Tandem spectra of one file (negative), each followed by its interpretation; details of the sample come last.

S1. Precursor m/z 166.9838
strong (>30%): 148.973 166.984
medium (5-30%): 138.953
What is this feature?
Probably not a sample metabolite as such: iron adduct ion, FeC3H11O2S-. This scan alone may not settle the call. Confidence 0.80. RT 40.8 min.

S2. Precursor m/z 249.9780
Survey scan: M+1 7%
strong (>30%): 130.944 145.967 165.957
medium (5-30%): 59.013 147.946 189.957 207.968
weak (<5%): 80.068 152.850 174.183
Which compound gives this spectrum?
Likely inorganic or metal-containing ion. Confidence 0.80. RT 40.8 min.

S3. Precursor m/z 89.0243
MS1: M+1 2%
strong (>30%): 59.013 [C2H3O2- (loss of CH2O)] 89.024 [C3H5O3- (precursor)]
medium (5-30%): 60.993 [CHO3- (loss of C2H4)]
weak (<5%): 83.960
What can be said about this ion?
C3H5O3-; most likely C3H6O3 as [M-H]-. No structure assigned. Confidence 0.86. RT 40.8 min.
Structure candidates for C3H6O3 [M-H]-, most likely first: 0.22 oxetane-2,2-diol, OC1(O)CCO1; 0.10 2-methyloxirane-2,3-diol, CC1(O)OC1O; 0.08 Methoxyacetic acid, COCC(=O)O; 0.60 none of these

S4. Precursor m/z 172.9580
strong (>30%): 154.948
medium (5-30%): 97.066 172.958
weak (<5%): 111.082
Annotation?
Likely inorganic or metal-containing ion. Confidence 0.80. RT 40.9 min.

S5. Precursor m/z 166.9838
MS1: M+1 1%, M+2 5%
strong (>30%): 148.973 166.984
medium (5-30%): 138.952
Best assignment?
Probably not a sample metabolite as such: iron adduct ion, FeC3H11O2S-. This scan alone may not settle the call. Confidence 0.80. RT 40.9 min.

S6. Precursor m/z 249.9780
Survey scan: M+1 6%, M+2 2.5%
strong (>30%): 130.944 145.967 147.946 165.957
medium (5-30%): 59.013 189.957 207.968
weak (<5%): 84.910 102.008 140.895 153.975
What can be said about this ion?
Likely inorganic or metal-containing ion. Confidence 0.80. RT 40.9 min.

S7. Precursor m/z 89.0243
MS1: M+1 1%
strong (>30%): 59.013 [C2H3O2- (loss of CH2O)] 89.024 [C3H5O3- (precursor)]
medium (5-30%): 60.993 [CHO3- (loss of C2H4)]
Identity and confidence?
C3H5O3-; most likely C3H6O3 as [M-H]-. No structure assigned. Confidence 0.86. RT 41.0 min.
Structure candidates for C3H6O3 [M-H]-, most likely first: 0.23 3-hydroxypropionic acid, O=C(O)CCO; 0.06 Dihydroxyacetone, O=C(CO)CO; 0.05 monoethyl carbonate, CCOC(=O)O; 0.05 oxetane-2,2-diol, OC1(O)CCO1; 0.61 none of these

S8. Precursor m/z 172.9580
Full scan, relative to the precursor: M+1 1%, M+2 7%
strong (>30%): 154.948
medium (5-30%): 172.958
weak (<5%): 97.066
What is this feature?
Likely inorganic or metal-containing ion. Confidence 0.80. RT 41.0 min.

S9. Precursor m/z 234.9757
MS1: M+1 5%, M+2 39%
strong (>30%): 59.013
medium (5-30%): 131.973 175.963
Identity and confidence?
Fragments with one fitting formula: 59.013 C2H3O2-. Ranked ion formulas (unconfirmed): C6H4ClN2O6- (score 0.21, explains 88%). RT 41.1 min.

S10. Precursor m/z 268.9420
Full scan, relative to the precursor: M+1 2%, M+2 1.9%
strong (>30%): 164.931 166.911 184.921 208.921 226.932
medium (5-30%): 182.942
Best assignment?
Likely inorganic or metal-containing ion. Confidence 0.80. RT 41.1 min.

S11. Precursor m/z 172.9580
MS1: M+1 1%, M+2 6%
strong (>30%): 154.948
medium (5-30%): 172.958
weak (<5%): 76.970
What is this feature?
Likely inorganic or metal-containing ion. Confidence 0.80. RT 41.1 min.

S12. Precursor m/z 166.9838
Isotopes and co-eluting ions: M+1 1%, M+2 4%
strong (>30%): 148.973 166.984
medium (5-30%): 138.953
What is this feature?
Probably not a sample metabolite as such: iron adduct ion, FeC3H11O2S-. This scan alone may not settle the call. Confidence 0.80. RT 41.2 min.

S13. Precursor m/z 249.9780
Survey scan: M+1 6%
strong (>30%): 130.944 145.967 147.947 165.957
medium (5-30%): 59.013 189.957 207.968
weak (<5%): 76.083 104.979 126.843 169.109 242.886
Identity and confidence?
Likely inorganic or metal-containing ion. Confidence 0.80. RT 41.2 min.

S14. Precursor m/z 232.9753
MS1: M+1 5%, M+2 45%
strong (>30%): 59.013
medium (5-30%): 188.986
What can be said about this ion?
Fragments with one fitting formula: 59.013 C2H3O2-. Ranked ion formulas (unconfirmed): C7H5O7S- (score 0.22, explains 85%). RT 41.2 min.

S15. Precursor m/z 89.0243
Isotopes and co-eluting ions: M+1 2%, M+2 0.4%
strong (>30%): 59.013 [C2H3O2- (loss of CH2O)] 89.024 [C3H5O3- (precursor)]
medium (5-30%): 60.993 [CHO3- (loss of C2H4)]
weak (<5%): 54.036 58.010 61.060 65.949 79.930
What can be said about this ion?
C3H5O3-; most likely C3H6O3 as [M-H]-. No structure assigned. This scan alone may not settle the call. Confidence 0.82. RT 41.2 min.
Structure candidates for C3H6O3 [M-H]-, most likely first: 0.22 oxetane-2,2-diol, OC1(O)CCO1; 0.08 2-methyloxirane-2,3-diol, CC1(O)OC1O; 0.07 Glyceraldehyde, O=CC(O)CO; 0.06 Methoxyacetic acid, COCC(=O)O; 0.57 none of these

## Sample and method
Organism or sample type: Mus musculus
Acquired on: Thermo Exactive Plus Orbitrap
Material: bone marrow-derived macrophages
Treatment: cystine starvation
Time: 9 h
Method: HILIC, negative mode
Genotype: wild type
Sample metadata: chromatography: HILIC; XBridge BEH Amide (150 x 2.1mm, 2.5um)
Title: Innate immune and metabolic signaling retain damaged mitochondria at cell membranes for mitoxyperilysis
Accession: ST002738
